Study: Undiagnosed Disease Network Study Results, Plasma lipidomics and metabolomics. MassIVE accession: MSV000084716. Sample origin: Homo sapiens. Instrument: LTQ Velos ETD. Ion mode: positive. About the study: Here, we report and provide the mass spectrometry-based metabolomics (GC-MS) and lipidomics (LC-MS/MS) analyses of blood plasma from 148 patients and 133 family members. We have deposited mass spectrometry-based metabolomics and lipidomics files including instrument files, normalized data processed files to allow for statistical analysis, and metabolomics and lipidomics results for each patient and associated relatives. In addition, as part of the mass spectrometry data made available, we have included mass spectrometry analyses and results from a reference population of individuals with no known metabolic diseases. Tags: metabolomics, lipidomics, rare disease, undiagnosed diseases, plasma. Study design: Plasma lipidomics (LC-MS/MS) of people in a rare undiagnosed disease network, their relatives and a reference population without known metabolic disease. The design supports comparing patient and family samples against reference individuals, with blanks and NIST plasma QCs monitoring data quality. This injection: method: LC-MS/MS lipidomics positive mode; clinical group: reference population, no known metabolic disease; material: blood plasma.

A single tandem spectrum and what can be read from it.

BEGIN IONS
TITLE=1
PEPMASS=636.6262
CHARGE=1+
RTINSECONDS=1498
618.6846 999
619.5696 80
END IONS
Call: Best ion formula, uncertain: C41H82NO3+. Some main peaks are unassigned, so the spectrum may be mixed.
